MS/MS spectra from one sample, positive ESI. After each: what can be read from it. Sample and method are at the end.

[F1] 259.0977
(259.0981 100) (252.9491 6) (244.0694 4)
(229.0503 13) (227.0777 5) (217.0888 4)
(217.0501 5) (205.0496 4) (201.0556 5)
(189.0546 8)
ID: Best ion formula, uncertain: C15H15O4+. RT = 8.6 min

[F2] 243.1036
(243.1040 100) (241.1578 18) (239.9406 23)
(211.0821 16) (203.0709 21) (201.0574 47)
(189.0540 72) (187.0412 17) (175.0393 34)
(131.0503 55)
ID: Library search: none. No formula scored well. Mass differences fit C3H6 to 201.0574, C4H8 to 187.0412, C5H8 to 175.0393. RT = 8.6 min

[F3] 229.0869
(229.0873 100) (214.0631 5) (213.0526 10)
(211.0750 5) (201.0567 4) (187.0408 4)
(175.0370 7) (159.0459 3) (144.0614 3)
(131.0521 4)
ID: Ion formula C14H13O3+; adduct and structure open. RT = 8.8 min

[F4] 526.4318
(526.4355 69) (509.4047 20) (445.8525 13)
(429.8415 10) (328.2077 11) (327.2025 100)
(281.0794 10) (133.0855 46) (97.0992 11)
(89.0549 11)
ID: Best ion formula, uncertain: C27H60NO8+. This spectrum alone may not be enough to confirm it. (p = 0.64). RT = 8.8 min.
Peak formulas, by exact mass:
327.2025 C14H31O8+ (loss of C13H29N)
509.4047 C27H57O8+ (loss of NH3)
526.4355 C27H60NO8+ (precursor)

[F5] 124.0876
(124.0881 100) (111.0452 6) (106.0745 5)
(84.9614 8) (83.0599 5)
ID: Ion formula C6H10N3+; adduct and structure open. This scan alone may not settle the call. RT = 8.9 min

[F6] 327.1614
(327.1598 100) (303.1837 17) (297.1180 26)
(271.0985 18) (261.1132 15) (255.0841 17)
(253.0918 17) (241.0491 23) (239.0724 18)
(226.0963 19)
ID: Ion formula C20H23O4+; adduct and structure open. This scan alone may not settle the call. Much of the strong signal is not assigned to this ion. RT = 9.0 min

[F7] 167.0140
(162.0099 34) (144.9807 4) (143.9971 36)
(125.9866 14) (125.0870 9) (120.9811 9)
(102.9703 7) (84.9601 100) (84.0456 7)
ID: Probably not a sample metabolite as such: manganese adduct ion, MnC6H10NO+. (p = 0.63). RT = 9.0 min

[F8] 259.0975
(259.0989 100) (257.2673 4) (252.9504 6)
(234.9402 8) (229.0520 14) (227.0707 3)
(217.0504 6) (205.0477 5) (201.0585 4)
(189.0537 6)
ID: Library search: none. No formula scored well. Mass differences fit CH4O to 227.0707, C3H6 to 217.0504. RT = 9.1 min

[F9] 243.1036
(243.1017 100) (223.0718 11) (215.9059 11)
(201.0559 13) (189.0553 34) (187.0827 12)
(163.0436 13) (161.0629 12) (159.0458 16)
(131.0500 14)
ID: Ion formula C15H15O3+; adduct and structure open. This scan alone may not settle the call. RT = 9.1 min

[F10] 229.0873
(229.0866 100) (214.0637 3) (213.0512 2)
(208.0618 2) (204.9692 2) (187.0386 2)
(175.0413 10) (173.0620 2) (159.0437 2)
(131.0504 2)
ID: Best ion formula, uncertain: C14H13O3+. RT = 9.3 min

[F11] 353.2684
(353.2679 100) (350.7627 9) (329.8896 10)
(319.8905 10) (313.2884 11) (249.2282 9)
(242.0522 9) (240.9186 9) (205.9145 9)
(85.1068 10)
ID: Best ion formula, uncertain: C19H38NaO4+. This ion alone may not settle the call. RT = 9.3 min

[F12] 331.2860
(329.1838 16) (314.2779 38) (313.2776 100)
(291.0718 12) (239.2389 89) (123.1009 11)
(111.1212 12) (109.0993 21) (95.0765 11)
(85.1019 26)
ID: Likely formula C19H38O4 ([M+H]+, ion C19H39O4+). RT = 9.3 min

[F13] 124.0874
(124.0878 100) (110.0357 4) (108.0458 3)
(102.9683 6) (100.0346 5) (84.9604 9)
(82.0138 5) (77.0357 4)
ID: Best ion formula, uncertain: C6H10N3+. This scan alone may not settle the call. RT = 9.4 min

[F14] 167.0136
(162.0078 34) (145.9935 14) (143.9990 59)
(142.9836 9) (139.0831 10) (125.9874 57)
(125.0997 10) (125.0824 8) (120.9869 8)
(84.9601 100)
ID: Probably not a sample metabolite as such: calcium adduct ion, CaC5H7N2O2+. This scan alone may not settle the call. (p = 0.84). RT = 9.6 min

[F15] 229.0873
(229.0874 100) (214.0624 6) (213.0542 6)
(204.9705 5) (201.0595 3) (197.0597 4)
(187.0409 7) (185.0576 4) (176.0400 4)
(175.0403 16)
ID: Ion formula C14H13O3+; adduct and structure open. This scan alone may not settle the call. (p = 0.97). RT = 9.6 min.
Peak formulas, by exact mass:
175.0403 C10H7O3+ (loss of C4H6)
197.0597 C13H9O2+ (loss of CH4O)
213.0542 C13H9O3+ (loss of CH4)
229.0874 C14H13O3+ (precursor)
Possible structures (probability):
0.09 Marmesin, CC(C)(O)C1Cc2cc3ccc(=O)oc3cc2O1 as [M+H-H2O]+
0.08 2-prop-1-en-2-yl-2,3-dihydrofuro[2,3-g]chromen-6-one, C=C(C)C1Cc2cc3oc(=O)ccc3cc2O1 as [M+H]+
0.83 other

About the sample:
Mass spectrometer: maXis 4G
Sample metadata: run type: blank
Data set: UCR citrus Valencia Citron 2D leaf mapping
